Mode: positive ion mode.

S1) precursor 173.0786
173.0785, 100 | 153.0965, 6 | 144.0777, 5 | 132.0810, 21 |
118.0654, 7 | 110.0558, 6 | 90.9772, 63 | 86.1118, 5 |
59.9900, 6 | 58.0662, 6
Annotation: No formula scored well. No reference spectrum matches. It comes off at 923 s.

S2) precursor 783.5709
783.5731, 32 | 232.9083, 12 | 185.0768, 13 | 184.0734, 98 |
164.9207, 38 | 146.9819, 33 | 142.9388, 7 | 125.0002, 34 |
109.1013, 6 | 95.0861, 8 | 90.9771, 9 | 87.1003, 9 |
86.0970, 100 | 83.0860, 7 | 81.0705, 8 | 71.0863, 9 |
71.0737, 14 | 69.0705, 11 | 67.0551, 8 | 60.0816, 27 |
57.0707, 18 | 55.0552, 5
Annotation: Best ion formula, uncertain: C42H82NNaO8P+. Class: Glycerophospholipids. What was isolated is the M+1 isotope of that ion. Confidence 0.89. It comes off at 927 s.

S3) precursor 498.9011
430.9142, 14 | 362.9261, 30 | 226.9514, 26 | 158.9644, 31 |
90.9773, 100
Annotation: Reads as inorganic or metal-containing ion. Confidence 0.80. It comes off at 930 s.

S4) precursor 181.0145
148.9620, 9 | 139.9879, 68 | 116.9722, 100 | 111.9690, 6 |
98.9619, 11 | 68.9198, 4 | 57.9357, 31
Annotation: Reads as inorganic or metal-containing ion. Confidence 0.80. It comes off at 915 s.

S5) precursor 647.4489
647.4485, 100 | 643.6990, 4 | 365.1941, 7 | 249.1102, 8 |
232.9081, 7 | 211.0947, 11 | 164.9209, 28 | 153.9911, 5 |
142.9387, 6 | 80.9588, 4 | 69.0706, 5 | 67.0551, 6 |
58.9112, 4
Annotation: Best ion formula, uncertain: C36H64NaO8+. It comes off at 920 s.

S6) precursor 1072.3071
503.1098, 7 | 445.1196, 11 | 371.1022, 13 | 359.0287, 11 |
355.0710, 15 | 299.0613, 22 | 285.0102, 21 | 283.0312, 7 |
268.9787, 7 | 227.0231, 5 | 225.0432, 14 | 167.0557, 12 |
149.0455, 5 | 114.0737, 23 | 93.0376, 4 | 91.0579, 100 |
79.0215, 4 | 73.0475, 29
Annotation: Reads as siloxane background ion. Confidence 0.95. It comes off at 921 s.

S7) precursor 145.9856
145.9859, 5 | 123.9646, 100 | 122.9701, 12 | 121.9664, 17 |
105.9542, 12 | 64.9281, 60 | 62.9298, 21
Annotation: Reads as inorganic or metal-containing ion. Confidence 0.80. It comes off at 929 s.

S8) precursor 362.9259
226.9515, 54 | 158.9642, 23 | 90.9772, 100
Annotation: Reads as inorganic or metal-containing ion. Confidence 0.80. It comes off at 925 s.

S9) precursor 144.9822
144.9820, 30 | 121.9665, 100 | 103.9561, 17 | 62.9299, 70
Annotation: Reads as inorganic or metal-containing ion. This scan alone may not settle the call. Confidence 0.78. It comes off at 917 s.

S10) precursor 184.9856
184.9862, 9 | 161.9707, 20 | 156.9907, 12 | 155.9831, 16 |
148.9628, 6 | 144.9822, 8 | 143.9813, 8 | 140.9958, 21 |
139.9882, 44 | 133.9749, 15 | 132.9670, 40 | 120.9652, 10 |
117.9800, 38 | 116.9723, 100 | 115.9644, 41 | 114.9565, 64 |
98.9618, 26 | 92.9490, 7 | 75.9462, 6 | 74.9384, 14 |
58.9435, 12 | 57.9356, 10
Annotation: Reads as inorganic or metal-containing ion. Confidence 0.80. It comes off at 919 s.

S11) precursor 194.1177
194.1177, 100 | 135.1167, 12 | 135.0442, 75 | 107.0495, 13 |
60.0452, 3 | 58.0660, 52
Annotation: Tentatively (4-carboxyphenyl)methyl-trimethylazanium, C[N+](C)(C)Cc1ccc(C(=O)O)cc1 (C11H16NO2, [M]+). Confidence 0.56. It comes off at 927 s.
Peaks:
- 58.0660 C3H8N+
- 60.0452 C2H6NO+
- 107.0495 C7H7O+
- 135.0442 C8H7O2+
- 135.1167 C10H15+
- 194.1177 C11H16NO2+ precursor
Candidates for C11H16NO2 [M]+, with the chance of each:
- (4-carboxyphenyl)methyl-trimethylazanium, C[N+](C)(C)Cc1ccc(C(=O)O)cc1 (0.56)
- (3-carboxyphenyl)methyl-trimethylazanium, C[N+](C)(C)Cc1cccc(C(=O)O)c1 (0.06)
- not listed (0.38)

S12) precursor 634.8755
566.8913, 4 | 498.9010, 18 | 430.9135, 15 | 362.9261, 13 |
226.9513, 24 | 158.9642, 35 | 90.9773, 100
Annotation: Reads as inorganic or metal-containing ion. Confidence 0.80. It comes off at 927 s.

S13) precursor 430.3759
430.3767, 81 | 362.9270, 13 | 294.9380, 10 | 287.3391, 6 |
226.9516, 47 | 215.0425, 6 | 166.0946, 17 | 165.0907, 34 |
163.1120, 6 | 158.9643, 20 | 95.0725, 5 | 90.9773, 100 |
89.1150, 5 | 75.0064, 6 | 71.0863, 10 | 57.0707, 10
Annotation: The ion is C29H49O2+. What was isolated is the M+1 isotope of that ion. It comes off at 919 s.

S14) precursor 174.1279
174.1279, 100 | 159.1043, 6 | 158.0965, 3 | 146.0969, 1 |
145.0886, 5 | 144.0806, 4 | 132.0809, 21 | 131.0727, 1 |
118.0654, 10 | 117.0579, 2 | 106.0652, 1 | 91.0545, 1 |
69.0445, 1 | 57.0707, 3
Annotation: [M+H]+ of C12H15N, probably 2,2,4-Trimethyl-1,2-dihydroquinoline, CC1=CC(C)(C)Nc2ccccc21. Class: Quinolines and derivatives. Confidence 0.88. It comes off at 913 s.
Peaks:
- 57.0707 C4H9+
- 91.0545 C7H7+
- 106.0652 C7H8N+
- 118.0654 C8H8N+
- 132.0809 C9H10N+
- 144.0806 C10H10N+
- 145.0886 C10H11N+•
- 146.0969 C10H12N+
- 158.0965 C11H12N+
- 159.1043 C11H13N+•
- 174.1279 C12H16N+ precursor
Candidates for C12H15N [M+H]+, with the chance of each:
- 2,2,4-Trimethyl-1,2-dihydroquinoline, CC1=CC(C)(C)Nc2ccccc21 (0.88)
- not listed (0.12)

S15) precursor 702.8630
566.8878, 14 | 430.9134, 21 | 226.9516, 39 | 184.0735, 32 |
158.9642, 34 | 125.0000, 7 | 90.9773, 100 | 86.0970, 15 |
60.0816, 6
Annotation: No formula scored well. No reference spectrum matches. It comes off at 929 s.

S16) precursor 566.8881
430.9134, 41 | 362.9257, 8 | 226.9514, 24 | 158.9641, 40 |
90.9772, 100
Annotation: Reads as inorganic or metal-containing ion. Confidence 0.80. It comes off at 925 s.

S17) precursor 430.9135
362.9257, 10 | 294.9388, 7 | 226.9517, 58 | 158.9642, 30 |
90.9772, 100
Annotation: Reads as inorganic or metal-containing ion. Confidence 0.80. It comes off at 922 s.

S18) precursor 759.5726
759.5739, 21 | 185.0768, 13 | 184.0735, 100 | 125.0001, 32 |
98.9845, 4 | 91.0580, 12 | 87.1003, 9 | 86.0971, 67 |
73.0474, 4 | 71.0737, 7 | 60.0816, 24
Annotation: Probably PC 34:2, C42H80NO8P, as [M+H]+. What was isolated is the M+1 isotope of that ion. Confidence 0.79. It comes off at 929 s.

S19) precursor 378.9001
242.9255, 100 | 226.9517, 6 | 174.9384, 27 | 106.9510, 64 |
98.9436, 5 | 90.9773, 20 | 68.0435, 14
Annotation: Reads as inorganic or metal-containing ion. Confidence 0.80. It comes off at 930 s.

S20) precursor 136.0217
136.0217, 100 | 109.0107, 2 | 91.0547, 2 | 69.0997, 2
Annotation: The ion is C7H6NS+. It comes off at 928 s.

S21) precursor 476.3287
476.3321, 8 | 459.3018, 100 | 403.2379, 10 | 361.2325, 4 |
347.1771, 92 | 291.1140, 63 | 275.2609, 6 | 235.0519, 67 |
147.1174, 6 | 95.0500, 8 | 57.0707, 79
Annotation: Best ion formula, uncertain: C28H47NO3P+. It comes off at 922 s.

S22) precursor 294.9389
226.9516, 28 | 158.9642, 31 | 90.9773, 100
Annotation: Reads as inorganic or metal-containing ion. Confidence 0.80. It comes off at 930 s.

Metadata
Organism: Mus musculus
Acquired on: Q Exactive
Preparation in this study: Plasma extracted with methanol-water (4:1); reverse phase C18 LC-HRMS/MS on Q Exactive Plus, positive electrospray.
Sample: treatment: antibiotics; extract: methanol-water (4:1); health: healthy; method: C18 positive, Q Exactive Plus; strain: C57Bl/6j; material: blood plasma
Data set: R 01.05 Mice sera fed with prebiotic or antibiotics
